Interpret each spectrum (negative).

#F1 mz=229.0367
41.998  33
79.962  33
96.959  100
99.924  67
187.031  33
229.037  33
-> Reads as inorganic or metal-containing ion. Retention time: 1.0 min.

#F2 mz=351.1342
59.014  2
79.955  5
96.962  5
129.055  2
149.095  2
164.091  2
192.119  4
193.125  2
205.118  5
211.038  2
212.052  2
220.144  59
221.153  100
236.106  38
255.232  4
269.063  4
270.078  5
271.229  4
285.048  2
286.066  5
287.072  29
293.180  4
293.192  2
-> Tentative composition C17H25ClNaO4-. Another ion of the same compound would help confirm this. Retention time: 1.0 min.

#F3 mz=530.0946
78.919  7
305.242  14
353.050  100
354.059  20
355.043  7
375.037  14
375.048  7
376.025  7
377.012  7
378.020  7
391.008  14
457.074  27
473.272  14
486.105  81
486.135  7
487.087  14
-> Precursor loses HNCO to 487.087, CO2 to 486.105, C6H8O6 to 354.059. No confident formula. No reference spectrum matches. Retention time: 1.1 min.

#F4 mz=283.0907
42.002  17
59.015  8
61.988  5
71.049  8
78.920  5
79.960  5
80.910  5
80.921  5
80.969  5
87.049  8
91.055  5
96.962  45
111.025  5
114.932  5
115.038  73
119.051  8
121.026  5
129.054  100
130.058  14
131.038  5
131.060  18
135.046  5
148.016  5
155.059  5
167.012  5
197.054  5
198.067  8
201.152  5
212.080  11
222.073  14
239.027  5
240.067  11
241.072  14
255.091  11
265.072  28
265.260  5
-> Low-mass fragments fit 91.055 C7H7-, 59.015 C2H3O2-. No confident formula. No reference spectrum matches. The spectrum may be mixed. Retention time: 1.3 min.

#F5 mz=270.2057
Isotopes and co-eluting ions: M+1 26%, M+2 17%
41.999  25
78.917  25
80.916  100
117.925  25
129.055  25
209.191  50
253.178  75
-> Tentative composition C15H28NO3-. This scan alone may not settle the call. Retention time: 1.4 min.
Peak formulas, by exact mass: 41.999: CNO-; 129.055: C6H9O3-; 209.191: C14H25O-; 253.178: C15H25O3-
Chance of each structure for C15H29NO3 [M-H]-: 2-(dodecanoylamino)propanoic acid, CCCCCCCCCCCC(=O)NC(C)C(=O)O 12%; N-Dodecanoyl-N-methylglycine, CCCCCCCCCCCC(=O)N(C)CC(=O)O 6%; something else 82%

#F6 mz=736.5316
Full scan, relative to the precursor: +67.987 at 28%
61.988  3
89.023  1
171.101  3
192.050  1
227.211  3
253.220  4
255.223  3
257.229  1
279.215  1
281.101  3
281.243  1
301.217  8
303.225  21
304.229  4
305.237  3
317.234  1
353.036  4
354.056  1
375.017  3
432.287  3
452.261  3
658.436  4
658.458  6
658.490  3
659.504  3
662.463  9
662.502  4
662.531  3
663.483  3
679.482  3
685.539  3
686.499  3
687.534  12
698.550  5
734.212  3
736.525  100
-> Precursor loses C2H2O3 to 662.531. Low-mass fragments fit 89.023 C3H5O3-. No confident formula. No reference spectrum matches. Retention time: 1.5 min.

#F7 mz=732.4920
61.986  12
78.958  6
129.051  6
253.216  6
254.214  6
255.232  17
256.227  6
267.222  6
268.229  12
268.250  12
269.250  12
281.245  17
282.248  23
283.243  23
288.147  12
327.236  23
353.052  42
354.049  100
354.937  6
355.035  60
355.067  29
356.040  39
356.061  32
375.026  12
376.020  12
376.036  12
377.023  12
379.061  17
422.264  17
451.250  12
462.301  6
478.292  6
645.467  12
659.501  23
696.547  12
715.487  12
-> No confident formula. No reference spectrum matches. The spectrum may be mixed. Retention time: 1.5 min.

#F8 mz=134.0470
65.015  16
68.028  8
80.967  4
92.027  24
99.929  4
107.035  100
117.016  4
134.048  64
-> [M-H]- of C5H5N5; best candidate, uncertain: Adenine, Nc1nc[nH]c2ncnc1-2. Retention time: 1.6 min.
Peak formulas, by exact mass: 65.015: C3HN2-; 107.035: C4H3N4-; 134.048: C5H4N5- precursor
Chance of each structure for C5H5N5 [M-H]-: Adenine, Nc1nc[nH]c2ncnc1-2 52%; something else 48%

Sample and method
Sample origin: Homo sapiens
Instrument: ABI Sciex 6600 TripleTOF
Material: Cultured cells
Genotype: circLARP2 knockout
Strain: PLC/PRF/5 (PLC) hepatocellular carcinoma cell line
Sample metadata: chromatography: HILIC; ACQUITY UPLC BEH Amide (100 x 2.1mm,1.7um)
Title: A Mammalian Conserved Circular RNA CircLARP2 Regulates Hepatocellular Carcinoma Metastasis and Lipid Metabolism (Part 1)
